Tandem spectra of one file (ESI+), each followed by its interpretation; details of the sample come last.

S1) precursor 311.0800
SMALL PEAKS [below 15%]:
103.0738 126.1420 132.8234 218.0233 [C6H8N3O4S+ (piece *S(=O)(=O)Nc1cc(OC)nc(OC)n1)]
MID-SIZE PEAKS [15-50%]:
108.0445 [C6H6NO+]
BIG PEAKS [above 50% of base peak]:
156.0112 [C6H6NO2S+ (piece *S(=O)(=O)c1ccc(N)cc1)] 156.0770 [C6H10N3O2+ (piece *Nc1cc(OC)nc(OC)n1)] 311.0803 [C12H15N4O4S+ precursor]
ID: [M+H]+ of C12H14N4O4S, probably Sulfadimethoxine, COc1cc(NS(=O)(=O)c2ccc(N)cc2)nc(OC)n1. Class: Benzene and substituted derivatives. RT = 2.1 min.
Structure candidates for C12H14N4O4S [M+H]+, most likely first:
Sulfadimethoxine, COc1cc(NS(=O)(=O)c2ccc(N)cc2)nc(OC)n1: 0.76
sulphamoprine, COc1cc(OC)nc(NS(=O)(=O)c2ccc(N)cc2)n1: 0.09
Sulfadoxine, COc1ncnc(NS(=O)(=O)c2ccc(N)cc2)c1OC: 0.05
none of these: 0.10

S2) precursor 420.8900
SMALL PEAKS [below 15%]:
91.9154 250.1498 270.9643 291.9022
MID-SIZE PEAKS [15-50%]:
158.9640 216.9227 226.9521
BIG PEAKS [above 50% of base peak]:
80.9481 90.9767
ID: Reads as inorganic or metal-containing ion. RT = 5.8 min

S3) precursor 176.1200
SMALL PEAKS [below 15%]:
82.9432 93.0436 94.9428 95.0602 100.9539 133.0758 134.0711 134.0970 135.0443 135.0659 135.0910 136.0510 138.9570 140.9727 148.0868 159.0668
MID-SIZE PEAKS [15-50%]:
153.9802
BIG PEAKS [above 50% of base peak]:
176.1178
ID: Not annotated. RT = 5.8 min

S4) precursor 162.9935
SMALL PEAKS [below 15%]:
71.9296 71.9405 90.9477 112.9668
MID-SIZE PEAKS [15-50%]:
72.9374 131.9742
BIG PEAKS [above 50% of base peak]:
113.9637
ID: Reads as inorganic or metal-containing ion. RT = 5.9 min

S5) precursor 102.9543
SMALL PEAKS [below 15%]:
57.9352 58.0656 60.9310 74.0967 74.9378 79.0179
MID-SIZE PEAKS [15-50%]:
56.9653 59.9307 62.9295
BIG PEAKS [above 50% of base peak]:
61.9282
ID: Reads as inorganic or metal-containing ion. RT = 6.0 min

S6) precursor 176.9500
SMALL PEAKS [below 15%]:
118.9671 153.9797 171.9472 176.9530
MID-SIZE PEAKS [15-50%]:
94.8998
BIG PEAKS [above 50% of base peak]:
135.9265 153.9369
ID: Reads as inorganic or metal-containing ion. RT = 6.0 min

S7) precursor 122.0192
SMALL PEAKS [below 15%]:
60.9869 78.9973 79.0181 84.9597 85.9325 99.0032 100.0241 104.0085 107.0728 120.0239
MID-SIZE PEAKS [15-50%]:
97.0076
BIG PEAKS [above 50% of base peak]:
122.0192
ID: Neutral losses: H2O to 104.0085. RT = 8.0 min

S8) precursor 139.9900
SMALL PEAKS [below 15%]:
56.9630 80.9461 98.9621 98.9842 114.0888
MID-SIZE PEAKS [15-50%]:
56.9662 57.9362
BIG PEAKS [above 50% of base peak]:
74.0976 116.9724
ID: Reads as inorganic or metal-containing ion. RT = 9.9 min

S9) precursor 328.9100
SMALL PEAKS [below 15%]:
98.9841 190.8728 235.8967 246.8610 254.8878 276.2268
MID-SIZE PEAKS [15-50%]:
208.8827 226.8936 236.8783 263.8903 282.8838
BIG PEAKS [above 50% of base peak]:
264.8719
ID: Reads as inorganic or metal-containing ion. RT = 10.4 min

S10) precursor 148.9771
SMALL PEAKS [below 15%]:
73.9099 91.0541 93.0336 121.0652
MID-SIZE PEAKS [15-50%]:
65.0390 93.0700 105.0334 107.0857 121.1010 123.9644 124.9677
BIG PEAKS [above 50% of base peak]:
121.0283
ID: Unassigned. RT = 10.5 min

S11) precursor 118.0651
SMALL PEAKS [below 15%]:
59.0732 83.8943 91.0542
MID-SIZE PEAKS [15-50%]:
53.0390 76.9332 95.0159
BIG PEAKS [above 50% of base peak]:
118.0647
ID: Ion formula probably C8H8N+. May be an in-source fragment. RT = 11.0 min

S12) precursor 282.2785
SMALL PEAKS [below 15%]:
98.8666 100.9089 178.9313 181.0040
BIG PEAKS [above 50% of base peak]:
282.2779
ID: Ion formula probably C18H36NO+. RT = 13.0 min

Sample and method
MS platform: Q Exactive
Study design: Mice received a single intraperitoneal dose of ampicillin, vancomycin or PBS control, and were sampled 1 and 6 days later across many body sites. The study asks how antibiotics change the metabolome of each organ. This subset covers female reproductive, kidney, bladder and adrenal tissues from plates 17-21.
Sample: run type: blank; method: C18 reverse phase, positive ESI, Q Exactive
Data set: ABX 3D Mouse Plates 17-21
Accession: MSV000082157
